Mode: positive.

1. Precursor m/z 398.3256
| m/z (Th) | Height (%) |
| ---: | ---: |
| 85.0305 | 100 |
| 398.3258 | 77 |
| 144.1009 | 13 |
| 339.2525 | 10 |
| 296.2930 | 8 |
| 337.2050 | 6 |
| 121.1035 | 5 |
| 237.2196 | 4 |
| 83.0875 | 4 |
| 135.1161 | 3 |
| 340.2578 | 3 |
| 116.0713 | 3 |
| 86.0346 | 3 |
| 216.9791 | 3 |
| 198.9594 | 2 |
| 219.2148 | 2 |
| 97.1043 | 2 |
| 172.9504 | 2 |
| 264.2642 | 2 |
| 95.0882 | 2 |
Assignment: Composition C23H44NO4+; not identified further. This scan alone may not settle the call. Some main peaks are unassigned, so the spectrum may be mixed. It comes off at 6.4 min.

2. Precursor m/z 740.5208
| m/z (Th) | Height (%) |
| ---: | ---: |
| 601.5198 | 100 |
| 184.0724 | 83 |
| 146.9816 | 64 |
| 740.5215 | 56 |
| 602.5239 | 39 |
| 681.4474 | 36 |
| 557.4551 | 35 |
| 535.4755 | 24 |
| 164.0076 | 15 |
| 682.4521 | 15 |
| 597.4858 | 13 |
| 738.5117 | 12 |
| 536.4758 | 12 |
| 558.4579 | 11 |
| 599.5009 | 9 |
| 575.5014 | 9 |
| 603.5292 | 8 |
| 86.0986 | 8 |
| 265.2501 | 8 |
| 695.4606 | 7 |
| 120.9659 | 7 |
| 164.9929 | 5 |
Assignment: Best ion formula, uncertain: C41H75NO8P+. Confidence 0.77. It comes off at 8.5 min.
Peak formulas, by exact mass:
  740.5215 = C41H75NO8P+ (precursor)
  681.4474 = C38H66O8P+ (loss of C3H9N)
  601.5198 = C39H69O4+
  599.5009 = C39H67O4+
  575.5014 = C37H67O4+
  557.4551 = C36H61O4+
  535.4755 = C37H61NO+•

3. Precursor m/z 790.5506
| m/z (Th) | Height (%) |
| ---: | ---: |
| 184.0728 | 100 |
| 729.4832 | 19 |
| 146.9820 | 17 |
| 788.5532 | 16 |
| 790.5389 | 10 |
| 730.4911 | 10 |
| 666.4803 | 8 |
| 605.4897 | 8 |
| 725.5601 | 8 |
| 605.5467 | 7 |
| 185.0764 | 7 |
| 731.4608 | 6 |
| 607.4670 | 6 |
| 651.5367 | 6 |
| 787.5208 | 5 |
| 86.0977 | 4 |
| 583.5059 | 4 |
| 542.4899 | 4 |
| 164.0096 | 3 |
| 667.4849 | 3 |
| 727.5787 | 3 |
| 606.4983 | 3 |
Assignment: Tentatively the lipid PS 36:2 (C42H78NO10P, [M+H]+). The selected precursor is its M+2 isotope peak. Confidence 0.50. It comes off at 8.5 min.

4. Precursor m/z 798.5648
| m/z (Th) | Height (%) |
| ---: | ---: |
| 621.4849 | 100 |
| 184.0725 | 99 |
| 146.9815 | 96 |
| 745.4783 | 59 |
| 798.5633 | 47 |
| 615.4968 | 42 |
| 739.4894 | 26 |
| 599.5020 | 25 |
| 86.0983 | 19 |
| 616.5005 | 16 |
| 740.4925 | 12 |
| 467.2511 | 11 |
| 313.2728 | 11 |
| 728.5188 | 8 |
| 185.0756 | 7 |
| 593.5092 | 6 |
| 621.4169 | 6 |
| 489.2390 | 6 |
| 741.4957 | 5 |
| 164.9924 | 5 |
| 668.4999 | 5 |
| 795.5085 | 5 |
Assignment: Best ion formula, uncertain: C44H81NO9P+. Confidence 0.60. It comes off at 8.8 min.
Peak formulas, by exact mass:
  798.5633 = C44H81NO9P+ (precursor)
  739.4894 = C41H72O9P+ (loss of C3H9N)
  728.5188 = C40H75NO8P+ (loss of C4H6O)
  668.4999 = C38H71NO6P+
  615.4968 = C39H67O5+
  599.5020 = C39H67O4+
  313.2728 = C19H37O3+

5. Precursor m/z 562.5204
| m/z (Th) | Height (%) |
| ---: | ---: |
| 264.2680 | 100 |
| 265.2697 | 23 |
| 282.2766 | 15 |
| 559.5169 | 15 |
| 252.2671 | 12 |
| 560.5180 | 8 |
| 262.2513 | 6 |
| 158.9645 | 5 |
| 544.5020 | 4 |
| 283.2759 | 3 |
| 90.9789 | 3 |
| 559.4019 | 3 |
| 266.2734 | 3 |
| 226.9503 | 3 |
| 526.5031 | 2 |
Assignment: Best ion formula, uncertain: C36H68NO3+. This spectrum alone may not be enough to confirm it. Confidence 0.60. It comes off at 10.4 min.
Peak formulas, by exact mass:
  264.2680 = C18H34N+

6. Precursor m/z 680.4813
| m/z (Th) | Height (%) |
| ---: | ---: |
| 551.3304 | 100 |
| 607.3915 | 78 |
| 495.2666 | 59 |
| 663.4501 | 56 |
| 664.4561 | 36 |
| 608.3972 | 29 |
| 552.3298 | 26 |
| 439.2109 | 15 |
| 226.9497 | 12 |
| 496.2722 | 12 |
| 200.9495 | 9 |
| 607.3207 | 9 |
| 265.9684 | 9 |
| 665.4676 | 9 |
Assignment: Likely Tris(2,4-di-tert-butylphenyl)phosphate, CC(C)(C)c1ccc(OP(=O)(Oc2ccc(C(C)(C)C)cc2C(C)(C)C)Oc2ccc(C(C)(C)C)cc2C(C)(C)C)c(C(C)(C)C)c1 (C42H63O4P, [M+NH4]+). Likely class: Organic phosphoric acids and derivatives. Confidence 0.80. It comes off at 11.4 min.
Peak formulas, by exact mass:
  663.4501 = C42H64O4P+ (loss of NH3)
  607.3915 = C38H56O4P+ (loss of C4H11N)
  551.3304 = C34H48O4P+
  495.2666 = C30H40O4P+
Chance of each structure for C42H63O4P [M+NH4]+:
  80% Tris(2,4-di-tert-butylphenyl)phosphate, CC(C)(C)c1ccc(OP(=O)(Oc2ccc(C(C)(C)C)cc2C(C)(C)C)Oc2ccc(C(C)(C)C)cc2C(C)(C)C)c(C(C)(C)C)c1
  20% not listed

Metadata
Source: Mus musculus
Instrument: impact
Preparation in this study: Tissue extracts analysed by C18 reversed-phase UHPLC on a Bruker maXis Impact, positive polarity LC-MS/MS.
Method: C18 RP-UHPLC positive maXis Impact
Material: cervix
Accession: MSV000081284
